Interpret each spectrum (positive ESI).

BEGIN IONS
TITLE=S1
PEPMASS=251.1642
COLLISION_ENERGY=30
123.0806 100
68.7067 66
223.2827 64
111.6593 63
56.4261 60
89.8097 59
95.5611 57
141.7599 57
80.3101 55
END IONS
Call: Ion formula probably C15H23O3+. A better scan would help confirm this. Much of the strong signal is not assigned to this ion. The spectrum may be mixed. RT = 0.1 min

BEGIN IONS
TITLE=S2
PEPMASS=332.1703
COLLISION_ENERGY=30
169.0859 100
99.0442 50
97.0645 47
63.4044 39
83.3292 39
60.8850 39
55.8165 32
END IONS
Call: Ion formula probably C15H26NO7+. The spectrum may be mixed. RT = 0.1 min.
Assigned peaks: m/z 97.0645 C6H9O+ | m/z 99.0442 C5H7O2+ | m/z 169.0859 C9H13O3+

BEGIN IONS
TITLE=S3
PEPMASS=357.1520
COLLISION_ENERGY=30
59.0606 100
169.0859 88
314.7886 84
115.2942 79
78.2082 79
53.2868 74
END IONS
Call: Ion formula C15H26NaO8+; adduct and structure open. Another ion of the same compound would help confirm this. Much of the strong signal is not assigned to this ion. The spectrum may be mixed. RT = 0.1 min

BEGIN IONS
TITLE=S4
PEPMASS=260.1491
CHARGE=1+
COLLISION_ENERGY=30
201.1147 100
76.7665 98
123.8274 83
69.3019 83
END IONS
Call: Ion formula probably C12H22NO5+. A better scan would help confirm this. Much of the strong signal is not assigned to this ion. RT = 0.1 min

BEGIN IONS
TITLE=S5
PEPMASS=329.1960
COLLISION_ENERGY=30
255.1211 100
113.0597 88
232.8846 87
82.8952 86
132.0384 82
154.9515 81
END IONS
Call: Ion formula probably C17H29O6+. Another ion of the same compound would help confirm this. Much of the strong signal is not assigned to this ion. The spectrum may be mixed. RT = 0.1 min

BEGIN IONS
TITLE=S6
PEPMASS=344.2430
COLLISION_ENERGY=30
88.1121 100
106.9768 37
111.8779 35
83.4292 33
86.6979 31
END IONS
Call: Ion formula probably C18H34NO5+. Much of the strong signal is not assigned to this ion. The spectrum may be mixed. RT = 0.1 min

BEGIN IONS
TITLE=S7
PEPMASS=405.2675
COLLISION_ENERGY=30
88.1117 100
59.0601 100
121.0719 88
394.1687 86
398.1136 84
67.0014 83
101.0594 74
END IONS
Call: Ion formula probably C20H38NO7+. The selected precursor is its M+1 isotope peak. The spectrum may be mixed. RT = 0.1 min

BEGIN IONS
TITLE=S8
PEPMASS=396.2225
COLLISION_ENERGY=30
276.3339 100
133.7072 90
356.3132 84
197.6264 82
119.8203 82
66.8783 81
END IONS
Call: Ion formula probably C17H34NO9+. A better scan would help confirm this. Much of the strong signal is not assigned to this ion. RT = 0.1 min

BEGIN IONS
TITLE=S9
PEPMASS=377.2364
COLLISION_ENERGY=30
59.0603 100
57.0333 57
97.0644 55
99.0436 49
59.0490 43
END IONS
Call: Ion formula probably C18H34NO7+. The selected precursor is its M+1 isotope peak. The spectrum may be mixed. RT = 0.1 min

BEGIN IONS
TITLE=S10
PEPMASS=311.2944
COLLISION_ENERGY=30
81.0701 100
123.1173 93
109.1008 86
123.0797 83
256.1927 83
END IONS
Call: Likely formula C20H38O2 ([M+H]+, ion C20H39O2+). The spectrum may be mixed. RT = 0.1 min.
Structure candidates for C20H38O2 [M+H]+, most likely first: 2-[(9Z,12Z)-octadeca-9,12-dienoxy]ethanol, CCCCCC=CCC=CCCCCCCCCOCCO: 11% | other: 89%
Assigned peaks: m/z 81.0701 C6H9+ | m/z 109.1008 C8H13+ | m/z 123.0797 C8H11O+ | m/z 123.1173 C9H15+

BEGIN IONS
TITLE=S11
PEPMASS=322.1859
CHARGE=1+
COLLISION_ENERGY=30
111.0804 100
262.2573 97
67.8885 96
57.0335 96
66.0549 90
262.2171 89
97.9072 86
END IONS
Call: Ion formula probably C14H28NO7+. A better scan would help confirm this. Much of the strong signal is not assigned to this ion. RT = 0.2 min

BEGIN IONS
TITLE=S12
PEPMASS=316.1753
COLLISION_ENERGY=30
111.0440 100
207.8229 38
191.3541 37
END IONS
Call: Ion formula probably C15H26NO6+. A better scan would help confirm this. The spectrum may be mixed. RT = 0.2 min.
Assigned peaks: m/z 111.0440 C6H7O2+

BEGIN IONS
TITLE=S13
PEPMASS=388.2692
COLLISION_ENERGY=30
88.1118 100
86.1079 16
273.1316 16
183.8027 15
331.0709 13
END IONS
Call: Ion formula probably C20H38NO6+. The spectrum may be mixed. RT = 0.2 min.
Structure candidates for C20H34O6 [M+NH4]+, most likely first: TXB2, CCCCCC(O)C=CC1OC(O)CC(O)C1CC=CCCCC(=O)O: 14% | other: 86%
Assigned peaks: m/z 88.1118 C5H14N+

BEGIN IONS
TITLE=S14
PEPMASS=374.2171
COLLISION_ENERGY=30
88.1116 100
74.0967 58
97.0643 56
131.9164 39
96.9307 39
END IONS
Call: Ion formula probably C18H32NO7+. The spectrum may be mixed. RT = 0.2 min.
Assigned peaks: m/z 74.0967 C4H12N+ | m/z 88.1116 C5H14N+ | m/z 97.0643 C6H9O+

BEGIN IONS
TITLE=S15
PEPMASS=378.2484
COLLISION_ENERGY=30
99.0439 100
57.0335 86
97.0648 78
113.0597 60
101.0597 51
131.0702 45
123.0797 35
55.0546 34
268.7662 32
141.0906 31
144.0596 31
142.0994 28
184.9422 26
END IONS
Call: Likely formula C18H32O7 ([M+NH4]+, ion C18H36NO7+). The spectrum may be mixed. RT = 0.2 min.
Assigned peaks: m/z 55.0546 C4H7+ | m/z 57.0335 C3H5O+ | m/z 97.0648 C6H9O+ | m/z 99.0439 C5H7O2+ | m/z 101.0597 C5H9O2+ | m/z 113.0597 C6H9O2+ | m/z 123.0797 C8H11O+ | m/z 131.0702 C6H11O3+ | m/z 141.0906 C8H13O2+

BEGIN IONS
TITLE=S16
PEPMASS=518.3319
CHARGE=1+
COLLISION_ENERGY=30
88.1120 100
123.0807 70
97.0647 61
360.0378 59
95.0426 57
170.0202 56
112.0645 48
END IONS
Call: Ion formula probably C26H48NO9+. The spectrum may be mixed. RT = 0.2 min.
Assigned peaks: m/z 97.0647 C6H9O+ | m/z 123.0807 C8H11O+ | m/z 170.0202 C7H6O5+•

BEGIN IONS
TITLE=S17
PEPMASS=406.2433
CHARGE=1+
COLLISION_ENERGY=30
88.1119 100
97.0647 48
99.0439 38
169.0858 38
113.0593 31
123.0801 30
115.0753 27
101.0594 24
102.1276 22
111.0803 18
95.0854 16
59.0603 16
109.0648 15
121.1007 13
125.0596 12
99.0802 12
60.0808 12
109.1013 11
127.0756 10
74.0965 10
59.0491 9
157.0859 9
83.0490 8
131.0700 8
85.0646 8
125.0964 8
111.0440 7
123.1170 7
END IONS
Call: Ion formula probably C19H36NO8+. RT = 0.2 min.
Assigned peaks: m/z 59.0491 C3H7O+ | m/z 83.0490 C5H7O+ | m/z 85.0646 C5H9O+ | m/z 95.0854 C7H11+ | m/z 97.0647 C6H9O+ | m/z 99.0439 C5H7O2+ | m/z 99.0802 C6H11O+ | m/z 101.0594 C5H9O2+ | m/z 109.0648 C7H9O+ | m/z 109.1013 C8H13+ | m/z 111.0440 C6H7O2+ | m/z 111.0803 C7H11O+ | m/z 113.0593 C6H9O2+ | m/z 115.0753 C6H11O2+ | m/z 121.1007 C9H13+ | m/z 123.0801 C8H11O+ | m/z 123.1170 C9H15+ | m/z 125.0596 C7H9O2+ | m/z 125.0964 C8H13O+ | m/z 127.0756 C7H11O2+ | m/z 131.0700 C6H11O3+ | m/z 157.0859 C8H13O3+ | m/z 169.0858 C9H13O3+

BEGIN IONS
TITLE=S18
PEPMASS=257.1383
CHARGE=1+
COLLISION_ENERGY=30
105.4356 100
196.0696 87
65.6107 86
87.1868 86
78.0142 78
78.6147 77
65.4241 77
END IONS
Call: Ion formula probably C13H21O5+. Another ion of the same compound would help confirm this. Much of the strong signal is not assigned to this ion. RT = 0.2 min

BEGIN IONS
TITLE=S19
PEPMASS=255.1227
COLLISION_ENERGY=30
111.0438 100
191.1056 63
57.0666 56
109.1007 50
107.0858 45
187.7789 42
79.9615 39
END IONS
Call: Likely formula C13H18O5 ([M+H]+, ion C13H19O5+). A better scan would help confirm this. The spectrum may be mixed. RT = 0.2 min.
Assigned peaks: m/z 107.0858 C8H11+ | m/z 109.1007 C8H13+ | m/z 111.0438 C6H7O2+ | m/z 191.1056 C12H15O2+

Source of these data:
Source: Caenorhabditis elegans
MS platform: Thermo Orbitrap ID-X Tribrid
Run details: method: positive mode lipidomics, C18; genotype: wild type; time: day 1 adult; medium: NGM plates with OP50, 51 mM NaCl; material: whole worms (day 1 adults); sample source: C.Elegans tissue
Study: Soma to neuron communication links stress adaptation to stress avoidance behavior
